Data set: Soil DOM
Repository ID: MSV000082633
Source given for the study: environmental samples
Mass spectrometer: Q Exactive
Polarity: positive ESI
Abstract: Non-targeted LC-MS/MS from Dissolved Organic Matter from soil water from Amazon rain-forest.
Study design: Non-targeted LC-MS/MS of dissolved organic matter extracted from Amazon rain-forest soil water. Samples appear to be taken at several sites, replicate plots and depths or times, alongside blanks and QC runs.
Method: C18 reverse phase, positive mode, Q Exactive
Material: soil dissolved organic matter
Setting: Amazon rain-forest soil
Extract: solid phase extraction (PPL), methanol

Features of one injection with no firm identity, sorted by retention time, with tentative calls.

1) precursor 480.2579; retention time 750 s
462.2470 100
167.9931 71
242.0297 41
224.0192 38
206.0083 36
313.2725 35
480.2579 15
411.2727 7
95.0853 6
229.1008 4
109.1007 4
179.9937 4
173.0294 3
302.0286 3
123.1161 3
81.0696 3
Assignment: Neutral losses: H2O to 462.2470. Low-mass fragments fit 95.0853 C7H11+. Tentative formulas, best first: C26H42NO3S2+ (93% of fragment height).

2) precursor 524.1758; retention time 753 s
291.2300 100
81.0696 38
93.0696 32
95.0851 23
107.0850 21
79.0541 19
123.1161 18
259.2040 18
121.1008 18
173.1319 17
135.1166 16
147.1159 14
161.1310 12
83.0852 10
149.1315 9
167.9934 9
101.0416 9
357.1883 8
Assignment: Low-mass fragments fit 173.1319 C13H17+, 161.1310 C12H17+, 149.1315 C11H17+, 147.1159 C11H15+, 135.1166 C10H15+, 123.1161 C9H15+, 121.1008 C9H13+, 107.0850 C8H11+, 95.0851 C7H11+, 93.0696 C7H9+, 83.0852 C6H11+, 81.0696 C6H9+, 79.0541 C6H7+. Tentative formulas, best first: C21H34NO12S+ (96% of fragment height); C25H34NO7S2+ (100% of fragment height).

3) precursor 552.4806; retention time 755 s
89.0594 100
133.0855 44
85.1011 20 C6H13+
177.1113 16
91.0540 13 C7H7+
283.1727 12 C12H27O7+
535.4589 7
97.1009 4 C7H13+
87.0436 4 C4H7O2+
525.8007 3
363.0514 3
85.0963 3
180.1728 3
528.6375 3
83.0855 3
Assignment: [M+NH4]+ of C30H62O7; a weak lead is CCCCCCCCCCCCCCCCCCOCCOCCOCCOCCOCCOCCO or something close to it. Likely class: Organooxygen compounds.
Ranked candidates for C30H62O7 [M+NH4]+: 69% CCCCCCCCCCCCCCCCCCOCCOCCOCCOCCOCCOCCO; 31% something else

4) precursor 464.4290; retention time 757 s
89.0594 100
133.0853 43
85.1009 38 C6H13+
447.4038 33 C26H55O5+ loss of NH3
195.1219 32 C8H19O5+
177.1115 10
151.0961 9 C6H15O4+
107.0698 5 C4H11O3+
117.0908 5 C6H13O2+
91.9116 4
111.1164 3
97.1008 3
197.2264 3
99.1164 3
353.3022 3
83.0852 2
169.0594 2
Assignment: [M+NH4]+ of C26H54O5; a weak lead is 2-[2-[2-(2-octadecoxyethoxy)ethoxy]ethoxy]ethanol, CCCCCCCCCCCCCCCCCCOCCOCCOCCOCCO or something close to it. Likely class: Organooxygen compounds.
Ranked candidates for C26H54O5 [M+NH4]+: 69% 2-[2-[2-(2-octadecoxyethoxy)ethoxy]ethoxy]ethanol, CCCCCCCCCCCCCCCCCCOCCOCCOCCOCCO; 31% something else

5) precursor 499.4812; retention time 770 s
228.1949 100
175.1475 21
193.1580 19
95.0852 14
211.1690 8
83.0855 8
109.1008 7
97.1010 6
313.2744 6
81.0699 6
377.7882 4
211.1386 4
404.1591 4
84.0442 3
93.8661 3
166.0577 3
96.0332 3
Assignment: Tentative formulas, best first: C30H63N2O3+ (73% of fragment height). If right, neutral C30H62N2O3, [M+H]+. If C30H63N2O3+: main product ions: 228.1949 C13H26NO2+, 211.1690 C13H23O2+, 193.1580 C13H21O+, 175.1475 C13H19+, 109.1008 C8H13+, 97.1010 C7H13+, 95.0852 C7H11+, 83.0855 C6H11+, 81.0699 C6H9+.

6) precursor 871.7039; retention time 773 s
436.3555 100 C30H46NO+
91.0539 42 C7H7+
181.1003 16 C14H13+
120.0803 8 C8H10N+
106.0647 5 C7H8N+
166.0766 2
250.2516 1
268.2625 1
Assignment: [2M+H]+ of C30H45NO; a weak lead is N,N-dibenzylhexadecanamide, CCCCCCCCCCCCCCCC(=O)N(Cc1ccccc1)Cc1ccccc1 or something close to it. Another ion of the same compound would help confirm this.

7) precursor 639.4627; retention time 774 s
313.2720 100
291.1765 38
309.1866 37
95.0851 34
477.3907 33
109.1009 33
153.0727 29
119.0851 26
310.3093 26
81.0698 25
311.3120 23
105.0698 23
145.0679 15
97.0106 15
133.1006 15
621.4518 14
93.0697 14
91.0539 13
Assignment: Neutral losses: H2O to 621.4518. Low-mass fragments fit 133.1006 C10H13+, 119.0851 C9H11+, 109.1009 C8H13+, 105.0698 C8H9+, 95.0851 C7H11+, 93.0697 C7H9+, 91.0539 C7H7+, 81.0698 C6H9+. Tentative formulas, best first: C37H67O6S+ (90% of fragment height).

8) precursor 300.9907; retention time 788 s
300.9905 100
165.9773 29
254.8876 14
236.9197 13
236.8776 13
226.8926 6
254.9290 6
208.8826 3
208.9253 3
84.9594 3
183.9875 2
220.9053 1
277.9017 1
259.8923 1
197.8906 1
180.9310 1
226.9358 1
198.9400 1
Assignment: Likely formula C14H8N2S3 ([M+H]+, ion C14H9N2S3+).
